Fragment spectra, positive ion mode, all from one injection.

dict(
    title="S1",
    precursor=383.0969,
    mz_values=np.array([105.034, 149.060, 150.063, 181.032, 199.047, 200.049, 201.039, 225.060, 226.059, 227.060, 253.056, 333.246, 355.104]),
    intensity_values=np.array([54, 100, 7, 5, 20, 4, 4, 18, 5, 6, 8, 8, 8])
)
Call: Tentative formulas, best first: C18H15N4O6+ (score 0.26, explains 94%). Elutes at 0.2 min.

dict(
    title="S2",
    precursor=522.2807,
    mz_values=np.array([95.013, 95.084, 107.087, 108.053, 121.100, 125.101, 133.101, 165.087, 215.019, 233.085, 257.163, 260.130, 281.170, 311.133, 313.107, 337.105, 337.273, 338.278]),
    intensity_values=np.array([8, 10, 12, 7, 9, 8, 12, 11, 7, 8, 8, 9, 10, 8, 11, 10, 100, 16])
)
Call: Ion formula probably C24H45NO9P+. Class: Glycerophospholipids. (p = 0.58). Elutes at 6.3 min.
Peak formulas, by exact mass: 337.273: C21H37O3+; 337.105: C13H22O8P+; 133.101: C10H13+; 121.100: C9H13+; 95.013: C5H3O2+

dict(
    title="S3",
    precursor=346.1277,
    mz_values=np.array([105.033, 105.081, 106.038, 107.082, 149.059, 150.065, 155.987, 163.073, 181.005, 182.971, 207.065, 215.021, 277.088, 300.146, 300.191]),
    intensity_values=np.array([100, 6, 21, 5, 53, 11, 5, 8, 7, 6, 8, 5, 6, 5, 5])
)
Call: Likely formula C18H16O6 ([M+NH4]+, ion C18H20NO6+). A better scan would help confirm this. (p = 0.91). Elutes at 6.5 min.
Peak formulas, by exact mass: 207.065: C11H11O4+; 149.059: C9H9O2+; 105.033: C7H5O+

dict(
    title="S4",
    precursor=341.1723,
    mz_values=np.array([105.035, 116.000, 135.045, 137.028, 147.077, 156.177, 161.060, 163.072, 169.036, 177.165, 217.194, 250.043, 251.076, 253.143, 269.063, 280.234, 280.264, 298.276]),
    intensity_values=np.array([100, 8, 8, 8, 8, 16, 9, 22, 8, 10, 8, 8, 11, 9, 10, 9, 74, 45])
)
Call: No confident match or formula. Elutes at 7.9 min.

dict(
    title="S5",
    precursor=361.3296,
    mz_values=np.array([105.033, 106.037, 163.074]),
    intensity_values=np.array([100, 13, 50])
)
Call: Tentative formulas, best first: C21H45O4+ (score 0.81, explains 47%). If right, neutral C21H44O4, [M+H]+. Elutes at 8.9 min.

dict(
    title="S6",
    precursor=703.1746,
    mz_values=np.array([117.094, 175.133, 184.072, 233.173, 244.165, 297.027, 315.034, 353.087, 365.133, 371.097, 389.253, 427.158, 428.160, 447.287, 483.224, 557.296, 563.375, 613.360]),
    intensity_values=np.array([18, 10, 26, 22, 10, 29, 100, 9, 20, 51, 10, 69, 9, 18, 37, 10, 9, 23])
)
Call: Tentative formulas, best first: C32H37BrFN4O8+ (score 0.89, explains 85%). If right, neutral C32H36BrFN4O8, [M+H]+. If C32H37BrFN4O8+: fragment formulas: 244.165 C11H22N3O3+, 175.133 C9H19O3+. Elutes at 9.8 min.

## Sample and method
Source: Homo sapiens
Mass spectrometer: maXis
Study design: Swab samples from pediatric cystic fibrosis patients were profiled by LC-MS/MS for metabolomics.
Method: maXis LC-MS/MS
Clinical group: pediatric cystic fibrosis
Title: Pediatric CF samples
Tags: Cystic fibrosis, pediatric
